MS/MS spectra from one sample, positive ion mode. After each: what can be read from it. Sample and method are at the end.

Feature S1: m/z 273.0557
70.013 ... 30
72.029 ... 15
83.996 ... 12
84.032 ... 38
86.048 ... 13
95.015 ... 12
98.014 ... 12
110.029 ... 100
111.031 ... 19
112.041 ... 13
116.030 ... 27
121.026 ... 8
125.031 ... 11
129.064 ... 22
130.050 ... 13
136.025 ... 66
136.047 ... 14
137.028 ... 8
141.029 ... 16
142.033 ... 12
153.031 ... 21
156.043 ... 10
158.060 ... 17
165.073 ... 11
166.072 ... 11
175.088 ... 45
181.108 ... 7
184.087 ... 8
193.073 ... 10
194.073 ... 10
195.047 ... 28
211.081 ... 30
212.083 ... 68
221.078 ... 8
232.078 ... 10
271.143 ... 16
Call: Fragments with one fitting formula: 141.029 C5H5N2O3+, 130.050 C5H8NO3+. No confident formula. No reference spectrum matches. Retention time: 0.3 min.

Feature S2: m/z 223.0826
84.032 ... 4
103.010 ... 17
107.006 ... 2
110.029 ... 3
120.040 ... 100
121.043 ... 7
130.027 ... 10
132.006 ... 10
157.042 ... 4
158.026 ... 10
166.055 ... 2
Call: Formula candidates: C9H11N4O3+ (46% of fragment height). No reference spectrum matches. Retention time: 0.7 min.

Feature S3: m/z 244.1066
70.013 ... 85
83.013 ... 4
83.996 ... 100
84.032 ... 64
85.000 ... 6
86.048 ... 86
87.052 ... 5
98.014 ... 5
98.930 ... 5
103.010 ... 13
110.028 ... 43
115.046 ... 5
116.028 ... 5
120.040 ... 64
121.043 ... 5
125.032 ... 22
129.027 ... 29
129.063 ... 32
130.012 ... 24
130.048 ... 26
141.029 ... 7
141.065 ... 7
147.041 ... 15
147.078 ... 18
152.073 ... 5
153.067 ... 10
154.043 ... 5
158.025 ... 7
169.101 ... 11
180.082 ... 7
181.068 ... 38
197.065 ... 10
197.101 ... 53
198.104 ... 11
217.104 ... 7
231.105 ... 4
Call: No confident formula. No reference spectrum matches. Retention time: 1.3 min.

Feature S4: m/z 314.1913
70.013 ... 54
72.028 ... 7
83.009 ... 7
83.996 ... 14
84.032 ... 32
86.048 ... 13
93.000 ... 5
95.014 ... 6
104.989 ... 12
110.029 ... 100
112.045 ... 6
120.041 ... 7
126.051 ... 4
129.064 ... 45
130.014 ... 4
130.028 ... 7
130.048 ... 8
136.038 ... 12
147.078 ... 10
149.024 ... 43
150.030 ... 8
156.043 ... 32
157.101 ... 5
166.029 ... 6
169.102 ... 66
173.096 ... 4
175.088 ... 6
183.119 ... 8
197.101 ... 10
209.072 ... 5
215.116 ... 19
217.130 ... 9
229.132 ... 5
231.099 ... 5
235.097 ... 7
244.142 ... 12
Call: Fragments with one fitting formula: 169.102 C13H13+, 157.101 C12H13+, 95.014 C5H3O2+. No confident formula. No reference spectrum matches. Retention time: 1.4 min.

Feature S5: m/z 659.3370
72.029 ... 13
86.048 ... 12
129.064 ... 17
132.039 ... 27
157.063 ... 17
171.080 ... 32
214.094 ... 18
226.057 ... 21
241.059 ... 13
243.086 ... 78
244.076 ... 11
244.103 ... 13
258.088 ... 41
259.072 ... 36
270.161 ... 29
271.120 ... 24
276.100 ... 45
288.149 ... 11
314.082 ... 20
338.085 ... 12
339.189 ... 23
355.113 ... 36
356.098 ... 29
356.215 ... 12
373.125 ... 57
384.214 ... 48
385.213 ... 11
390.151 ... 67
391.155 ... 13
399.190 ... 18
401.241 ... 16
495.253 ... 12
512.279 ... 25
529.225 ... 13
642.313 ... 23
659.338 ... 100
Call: Formula candidates: C31H51N2O13+ (95% of fragment height). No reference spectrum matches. Retention time: 2.1 min.

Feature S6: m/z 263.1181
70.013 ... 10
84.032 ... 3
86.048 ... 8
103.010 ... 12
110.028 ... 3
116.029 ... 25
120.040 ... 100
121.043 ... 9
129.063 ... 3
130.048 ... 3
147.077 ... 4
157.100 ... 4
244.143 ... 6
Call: Formula candidates: C9H19N4O3S+ (80% of fragment height). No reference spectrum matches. Retention time: 2.3 min.

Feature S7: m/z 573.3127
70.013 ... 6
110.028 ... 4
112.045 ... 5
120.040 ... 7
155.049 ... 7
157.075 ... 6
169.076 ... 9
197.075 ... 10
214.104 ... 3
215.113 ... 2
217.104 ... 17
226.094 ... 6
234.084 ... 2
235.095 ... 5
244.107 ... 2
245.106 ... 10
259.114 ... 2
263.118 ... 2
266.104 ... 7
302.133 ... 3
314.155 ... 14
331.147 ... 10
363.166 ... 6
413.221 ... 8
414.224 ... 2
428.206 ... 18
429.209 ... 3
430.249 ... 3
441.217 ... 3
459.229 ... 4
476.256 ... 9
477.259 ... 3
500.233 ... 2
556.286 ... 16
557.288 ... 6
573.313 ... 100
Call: Mass differences fit NH3 to 556.286. Formula candidates: C30H45N4O5S+ (92% of fragment height). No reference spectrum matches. Retention time: 2.5 min.

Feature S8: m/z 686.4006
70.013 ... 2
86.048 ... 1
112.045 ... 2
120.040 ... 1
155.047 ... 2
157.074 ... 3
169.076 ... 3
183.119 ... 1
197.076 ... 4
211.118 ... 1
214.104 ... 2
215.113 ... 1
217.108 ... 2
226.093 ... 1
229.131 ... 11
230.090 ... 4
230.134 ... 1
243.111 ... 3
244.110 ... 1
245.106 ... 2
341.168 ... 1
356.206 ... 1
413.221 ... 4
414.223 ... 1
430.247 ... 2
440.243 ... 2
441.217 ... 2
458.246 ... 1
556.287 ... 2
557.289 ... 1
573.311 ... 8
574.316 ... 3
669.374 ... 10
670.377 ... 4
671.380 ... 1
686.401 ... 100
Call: Mass differences fit NH3 to 669.374. Formula candidates: C37H56N3O9+ (96% of fragment height). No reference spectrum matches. Retention time: 3.0 min.

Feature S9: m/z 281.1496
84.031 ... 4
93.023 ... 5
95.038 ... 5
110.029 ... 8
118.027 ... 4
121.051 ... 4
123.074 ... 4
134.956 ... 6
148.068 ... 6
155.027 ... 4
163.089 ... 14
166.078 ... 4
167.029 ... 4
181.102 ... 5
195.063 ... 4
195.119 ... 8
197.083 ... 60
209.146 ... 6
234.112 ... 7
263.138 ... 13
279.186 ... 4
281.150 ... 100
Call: Mass differences fit H2O to 263.138. Formula candidates: C14H21N2O4+ (37% of fragment height). If right, neutral C14H20N2O4, [M+H]+. If C14H21N2O4+: peaks explained: 263.138 C14H19N2O3+, 234.112 C13H16NO3+, 121.051 C4H9O4+. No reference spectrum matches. Retention time: 4.8 min.

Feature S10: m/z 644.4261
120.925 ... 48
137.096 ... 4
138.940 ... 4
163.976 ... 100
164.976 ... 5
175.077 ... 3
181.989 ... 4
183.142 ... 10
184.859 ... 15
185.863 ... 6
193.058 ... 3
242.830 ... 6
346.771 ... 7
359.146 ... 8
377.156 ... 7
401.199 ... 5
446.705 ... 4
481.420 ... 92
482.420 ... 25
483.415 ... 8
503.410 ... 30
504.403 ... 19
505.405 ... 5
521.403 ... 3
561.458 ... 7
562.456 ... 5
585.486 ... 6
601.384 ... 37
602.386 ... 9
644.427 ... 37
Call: The ion is C32H64NNaO8P+. Retention time: 6.9 min.

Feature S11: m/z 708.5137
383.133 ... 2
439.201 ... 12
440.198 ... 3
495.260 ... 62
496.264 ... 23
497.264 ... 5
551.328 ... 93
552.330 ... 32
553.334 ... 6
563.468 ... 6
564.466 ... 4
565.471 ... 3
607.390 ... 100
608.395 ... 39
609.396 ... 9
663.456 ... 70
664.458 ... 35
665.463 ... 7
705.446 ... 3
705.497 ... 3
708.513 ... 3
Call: Mass differences fit C2H7N to 663.456. Formula candidates: C37H76NO7P2+ (90% of fragment height). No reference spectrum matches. Retention time: 8.3 min.

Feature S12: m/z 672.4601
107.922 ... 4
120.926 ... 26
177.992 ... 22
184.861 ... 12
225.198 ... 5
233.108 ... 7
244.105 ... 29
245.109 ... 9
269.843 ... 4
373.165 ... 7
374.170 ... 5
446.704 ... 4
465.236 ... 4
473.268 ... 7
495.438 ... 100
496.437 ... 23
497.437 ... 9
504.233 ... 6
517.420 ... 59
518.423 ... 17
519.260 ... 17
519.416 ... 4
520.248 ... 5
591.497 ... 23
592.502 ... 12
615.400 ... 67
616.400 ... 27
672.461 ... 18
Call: Fragments: 616.400 C30H60NNaO8P+, 615.400 C31H61NaO8P+, 473.268 C22H43NaO7P+, 374.170 C15H30NNaO6P+. Best ion formula, uncertain: C34H68NNaO8P+. Class: Glycerophospholipids. Retention time: 9.2 min.
Structure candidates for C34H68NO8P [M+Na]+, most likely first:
- CCCCCCCCCCCCCC(=O)OCC(COP(=O)(O)OCCNC)OC(=O)CCCCCCCCCCCCC, p=0.15
- not listed, p=0.85

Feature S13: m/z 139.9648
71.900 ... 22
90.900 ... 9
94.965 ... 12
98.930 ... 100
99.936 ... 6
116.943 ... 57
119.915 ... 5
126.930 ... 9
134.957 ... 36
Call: Reads as inorganic or metal-containing ion. Retention time: 9.7 min.

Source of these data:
Organism or sample type: Paenibacillus peoriae
Acquired on: impact HD
Strain: DSM 8320
Medium: DSMZ medium 535
Setting: growth temperature 30 C
Extract: methanol
Project: Untargeted LC-MS/MS bacterial exometabolome
MassIVE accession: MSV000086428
